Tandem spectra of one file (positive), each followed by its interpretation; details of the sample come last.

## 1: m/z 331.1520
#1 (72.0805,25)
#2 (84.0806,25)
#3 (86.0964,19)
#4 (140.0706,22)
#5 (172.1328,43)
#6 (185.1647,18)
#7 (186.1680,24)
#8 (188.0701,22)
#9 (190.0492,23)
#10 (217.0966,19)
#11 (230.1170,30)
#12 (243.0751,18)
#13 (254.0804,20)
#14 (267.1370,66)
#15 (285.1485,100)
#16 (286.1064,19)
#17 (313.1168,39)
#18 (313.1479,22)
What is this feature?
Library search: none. No confident formula. Losses from the precursor: CH2O2 + H2O to 267.1370. Low-mass fragments fit 172.1328 C9H18NO2+, 140.0706 C7H10NO2+, 86.0964 C5H12N+, 84.0806 C5H10N+, 72.0805 C4H10N+. Retention time: 557 s.

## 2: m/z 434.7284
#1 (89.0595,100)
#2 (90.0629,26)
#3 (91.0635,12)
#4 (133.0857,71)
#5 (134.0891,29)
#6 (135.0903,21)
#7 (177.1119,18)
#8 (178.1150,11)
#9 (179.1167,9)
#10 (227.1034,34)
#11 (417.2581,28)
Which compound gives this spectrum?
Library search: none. No confident formula. Low-mass fragments fit 133.0857 C6H13O3+, 89.0595 C4H9O2+. Retention time: 558 s.

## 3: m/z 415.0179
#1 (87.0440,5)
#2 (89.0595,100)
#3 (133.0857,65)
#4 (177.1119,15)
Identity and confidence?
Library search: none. Tentative formulas, best first: C12H17O12P2+, score 0.63. The first would be C12H16O12P2 as [M+H]+. Low-mass fragments fit 133.0857 C6H13O3+, 89.0595 C4H9O2+. Retention time: 560 s.

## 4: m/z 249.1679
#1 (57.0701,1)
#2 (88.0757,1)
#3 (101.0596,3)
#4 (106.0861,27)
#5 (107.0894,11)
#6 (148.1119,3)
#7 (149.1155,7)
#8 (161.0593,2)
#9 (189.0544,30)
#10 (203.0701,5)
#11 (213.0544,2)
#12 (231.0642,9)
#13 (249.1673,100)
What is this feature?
Tentative composition C15H22NO2+. What was isolated is the M+1 isotope of that ion. Retention time: 564 s.

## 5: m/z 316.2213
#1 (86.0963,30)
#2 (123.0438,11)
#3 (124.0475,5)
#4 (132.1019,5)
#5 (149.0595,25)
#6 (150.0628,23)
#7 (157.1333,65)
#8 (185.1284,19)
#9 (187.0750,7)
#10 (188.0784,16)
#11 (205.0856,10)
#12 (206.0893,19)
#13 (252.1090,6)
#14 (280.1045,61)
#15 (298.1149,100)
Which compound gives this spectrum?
Likely formula C15H29N3O4 ([M+H]+, ion C15H30N3O4+). Estimated probability 0.91. Retention time: 570 s.

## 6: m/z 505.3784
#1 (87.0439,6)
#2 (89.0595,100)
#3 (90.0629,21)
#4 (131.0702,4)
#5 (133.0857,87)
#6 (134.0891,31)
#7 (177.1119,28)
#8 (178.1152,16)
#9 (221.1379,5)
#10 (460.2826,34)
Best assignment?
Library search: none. No confident formula. Low-mass fragments fit 133.0857 C6H13O3+, 89.0595 C4H9O2+, 87.0439 C4H7O2+. Retention time: 571 s.

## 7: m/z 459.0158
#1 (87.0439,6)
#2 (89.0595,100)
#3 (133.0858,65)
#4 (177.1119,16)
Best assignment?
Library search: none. No confident formula. Low-mass fragments fit 133.0858 C6H13O3+, 89.0595 C4H9O2+, 87.0439 C4H7O2+. Retention time: 572 s.

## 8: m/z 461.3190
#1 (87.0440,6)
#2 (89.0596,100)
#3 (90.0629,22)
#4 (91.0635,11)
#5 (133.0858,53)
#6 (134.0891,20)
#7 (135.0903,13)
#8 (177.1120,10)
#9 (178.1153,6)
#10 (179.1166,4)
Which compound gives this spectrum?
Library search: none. No confident formula. Low-mass fragments fit 133.0858 C6H13O3+, 89.0596 C4H9O2+, 87.0440 C4H7O2+. Retention time: 572 s.

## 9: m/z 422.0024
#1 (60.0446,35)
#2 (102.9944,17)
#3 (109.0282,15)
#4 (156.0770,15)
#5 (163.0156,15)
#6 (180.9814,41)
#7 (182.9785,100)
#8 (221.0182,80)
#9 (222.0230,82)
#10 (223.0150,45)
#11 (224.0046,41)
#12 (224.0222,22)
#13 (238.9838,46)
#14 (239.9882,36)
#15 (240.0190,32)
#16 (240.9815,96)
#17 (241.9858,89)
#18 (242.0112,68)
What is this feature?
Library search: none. No confident formula. Low-mass fragments fit 109.0282 C6H5O2+, 60.0446 C2H6NO+. Retention time: 572 s.

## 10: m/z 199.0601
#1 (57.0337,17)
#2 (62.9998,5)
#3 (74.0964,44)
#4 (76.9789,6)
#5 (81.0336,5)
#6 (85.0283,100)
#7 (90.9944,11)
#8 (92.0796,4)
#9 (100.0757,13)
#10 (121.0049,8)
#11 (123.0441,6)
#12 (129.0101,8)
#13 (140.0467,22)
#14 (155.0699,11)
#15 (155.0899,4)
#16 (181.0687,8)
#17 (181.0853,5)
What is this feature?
Tentative composition C9H11O5+. Estimated probability 0.60. Retention time: 572 s.

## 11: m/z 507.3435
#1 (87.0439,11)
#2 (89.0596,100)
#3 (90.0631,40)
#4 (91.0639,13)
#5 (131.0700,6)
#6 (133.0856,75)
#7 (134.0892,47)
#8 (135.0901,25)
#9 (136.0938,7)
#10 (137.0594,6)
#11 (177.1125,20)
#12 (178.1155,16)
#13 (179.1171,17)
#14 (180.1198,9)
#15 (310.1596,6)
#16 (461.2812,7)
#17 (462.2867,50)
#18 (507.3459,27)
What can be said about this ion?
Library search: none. No confident formula. Losses from the precursor: C2H7N to 462.2867. Low-mass fragments fit 133.0856 C6H13O3+, 131.0700 C6H11O3+, 89.0596 C4H9O2+, 87.0439 C4H7O2+. Retention time: 573 s.

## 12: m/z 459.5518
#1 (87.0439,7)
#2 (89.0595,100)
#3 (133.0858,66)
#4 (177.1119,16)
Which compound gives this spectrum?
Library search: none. No confident formula. Low-mass fragments fit 133.0858 C6H13O3+, 89.0595 C4H9O2+, 87.0439 C4H7O2+. Retention time: 573 s.

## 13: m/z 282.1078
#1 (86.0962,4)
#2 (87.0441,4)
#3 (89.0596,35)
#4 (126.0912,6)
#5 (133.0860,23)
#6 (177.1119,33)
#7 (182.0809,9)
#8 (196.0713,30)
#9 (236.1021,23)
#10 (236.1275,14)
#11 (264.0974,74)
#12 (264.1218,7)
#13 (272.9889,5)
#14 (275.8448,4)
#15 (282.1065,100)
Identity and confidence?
Fragment formulas: 264.0974 C12H14N3O4+, 89.0596 C4H9O2+. Likely formula C12H15N3O5 ([M+H]+, ion C12H16N3O5+). Estimated probability 0.87. Retention time: 575 s.
Ranked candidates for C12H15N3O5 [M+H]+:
CC(=O)NC1C(O)=CC(CO)n2cc(CC(=O)O)nc21 (in silico), p=0.14
5-[2-(methylamino)-5-nitroanilino]-5-oxopentanoic acid, CNc1ccc([N+](=O)[O-])cc1NC(=O)CCCC(=O)O, p=0.04
not listed, p=0.82

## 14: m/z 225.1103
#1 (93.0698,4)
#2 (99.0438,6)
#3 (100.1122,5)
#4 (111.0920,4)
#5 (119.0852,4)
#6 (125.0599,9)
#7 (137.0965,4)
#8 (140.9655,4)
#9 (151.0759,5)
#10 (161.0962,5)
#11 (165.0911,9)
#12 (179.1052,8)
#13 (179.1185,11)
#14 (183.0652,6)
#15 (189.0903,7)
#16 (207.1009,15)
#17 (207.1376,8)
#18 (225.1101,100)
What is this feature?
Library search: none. No confident formula. Losses from the precursor: H2O to 207.1009, 2 H2O to 189.0903, CH2O2 to 179.1052. Low-mass fragments fit 165.0911 C10H13O2+, 119.0852 C9H11+, 99.0438 C5H7O2+, 93.0698 C7H9+. Retention time: 577 s.

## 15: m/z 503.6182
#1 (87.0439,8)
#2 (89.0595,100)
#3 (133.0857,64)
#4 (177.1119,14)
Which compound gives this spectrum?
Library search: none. No confident formula. Low-mass fragments fit 133.0857 C6H13O3+, 89.0595 C4H9O2+, 87.0439 C4H7O2+. Retention time: 583 s.

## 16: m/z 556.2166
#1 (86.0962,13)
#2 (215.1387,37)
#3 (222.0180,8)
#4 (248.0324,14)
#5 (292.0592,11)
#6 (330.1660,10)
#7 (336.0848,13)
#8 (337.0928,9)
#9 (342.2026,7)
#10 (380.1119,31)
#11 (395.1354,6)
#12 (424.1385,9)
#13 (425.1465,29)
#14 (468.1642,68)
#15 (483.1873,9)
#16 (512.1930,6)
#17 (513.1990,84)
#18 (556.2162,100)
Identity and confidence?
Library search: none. No confident formula. Low-mass fragments fit 86.0962 C5H12N+. Retention time: 583 s.

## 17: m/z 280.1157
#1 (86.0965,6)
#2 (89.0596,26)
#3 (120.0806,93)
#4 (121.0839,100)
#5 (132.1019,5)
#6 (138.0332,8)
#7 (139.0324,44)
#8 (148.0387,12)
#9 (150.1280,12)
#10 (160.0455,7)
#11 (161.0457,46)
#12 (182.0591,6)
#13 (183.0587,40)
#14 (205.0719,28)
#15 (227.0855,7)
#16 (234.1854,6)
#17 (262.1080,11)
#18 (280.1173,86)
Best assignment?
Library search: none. No confident formula. Low-mass fragments fit 150.1280 C10H16N+, 132.1019 C6H14NO2+, 120.0806 C8H10N+, 89.0596 C4H9O2+, 86.0965 C5H12N+. Retention time: 584 s.

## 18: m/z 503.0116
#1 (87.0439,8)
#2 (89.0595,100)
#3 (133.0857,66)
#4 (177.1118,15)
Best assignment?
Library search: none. No confident formula. Low-mass fragments fit 133.0857 C6H13O3+, 89.0595 C4H9O2+, 87.0439 C4H7O2+. Retention time: 584 s.

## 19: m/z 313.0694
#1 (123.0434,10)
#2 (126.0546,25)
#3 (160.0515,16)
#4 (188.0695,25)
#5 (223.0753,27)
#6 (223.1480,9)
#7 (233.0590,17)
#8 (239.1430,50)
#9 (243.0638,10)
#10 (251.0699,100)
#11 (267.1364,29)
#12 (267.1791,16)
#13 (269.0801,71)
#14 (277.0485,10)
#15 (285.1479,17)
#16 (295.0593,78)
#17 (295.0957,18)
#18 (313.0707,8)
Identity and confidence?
Peaks explained: 295.0593 C17H11O5+, 269.0801 C16H13O4+, 251.0699 C16H11O3+, 223.0753 C15H11O2+. Likely formula C17H12O6 ([M+H]+, ion C17H13O6+). Estimated probability 0.80. Retention time: 588 s.
Ranked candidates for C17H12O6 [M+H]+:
O=C(O)c1cc(-c2ccc(O)c(O)c2)c2cc(O)c(O)cc2c1, p=0.20
not listed, p=0.80

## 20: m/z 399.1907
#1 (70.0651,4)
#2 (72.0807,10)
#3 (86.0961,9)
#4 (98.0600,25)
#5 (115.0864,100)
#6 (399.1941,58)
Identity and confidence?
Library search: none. Tentative formulas, best first: C22H27N2O5+, score 0.86. The first would be C22H26N2O5 as [M+H]+. Under C22H27N2O5+: fragment formulas: 115.0864 C5H11N2O+, 98.0600 C5H8NO+. Retention time: 590 s.

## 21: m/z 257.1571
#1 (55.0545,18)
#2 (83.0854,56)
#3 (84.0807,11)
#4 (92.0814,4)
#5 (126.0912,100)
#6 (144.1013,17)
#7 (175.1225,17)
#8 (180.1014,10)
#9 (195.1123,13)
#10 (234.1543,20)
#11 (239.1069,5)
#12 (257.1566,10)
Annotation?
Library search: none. No confident formula. Low-mass fragments fit 144.1013 C7H14NO2+, 84.0807 C5H10N+, 83.0854 C6H11+, 55.0545 C4H7+. Retention time: 592 s.

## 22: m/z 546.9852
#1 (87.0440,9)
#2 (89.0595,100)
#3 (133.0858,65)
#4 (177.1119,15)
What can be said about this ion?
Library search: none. No confident formula. Low-mass fragments fit 133.0858 C6H13O3+, 89.0595 C4H9O2+, 87.0440 C4H7O2+. Retention time: 593 s.

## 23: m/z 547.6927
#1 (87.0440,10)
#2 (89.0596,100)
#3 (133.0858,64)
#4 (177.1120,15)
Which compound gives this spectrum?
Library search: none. No confident formula. Low-mass fragments fit 133.0858 C6H13O3+, 89.0596 C4H9O2+, 87.0440 C4H7O2+. Retention time: 594 s.

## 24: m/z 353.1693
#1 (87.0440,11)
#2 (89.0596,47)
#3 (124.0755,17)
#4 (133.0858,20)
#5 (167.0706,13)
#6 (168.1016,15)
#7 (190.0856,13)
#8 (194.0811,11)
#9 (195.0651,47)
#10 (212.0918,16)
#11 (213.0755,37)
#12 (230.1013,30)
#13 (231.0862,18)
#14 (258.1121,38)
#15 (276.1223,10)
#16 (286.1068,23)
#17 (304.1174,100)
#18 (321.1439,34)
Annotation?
Tentative composition C17H25N2O6+. This scan alone may not settle the call. Estimated probability 0.64. Retention time: 602 s.

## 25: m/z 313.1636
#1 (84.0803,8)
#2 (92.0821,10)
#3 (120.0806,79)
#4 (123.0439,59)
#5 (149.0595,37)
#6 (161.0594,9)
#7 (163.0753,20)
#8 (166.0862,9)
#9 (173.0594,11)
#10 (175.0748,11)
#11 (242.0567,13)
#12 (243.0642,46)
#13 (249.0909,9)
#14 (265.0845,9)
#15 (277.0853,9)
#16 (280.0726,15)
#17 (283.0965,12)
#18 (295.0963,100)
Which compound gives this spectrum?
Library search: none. No confident formula. Low-mass fragments fit 166.0862 C9H12NO2+, 123.0439 C7H7O2+, 120.0806 C8H10N+, 84.0803 C5H10N+. Retention time: 603 s.

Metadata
Organism or sample type: Homo sapiens
Method: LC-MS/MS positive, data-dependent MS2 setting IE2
Treatment: vegan diet
Material: stool
Extract: wet
Data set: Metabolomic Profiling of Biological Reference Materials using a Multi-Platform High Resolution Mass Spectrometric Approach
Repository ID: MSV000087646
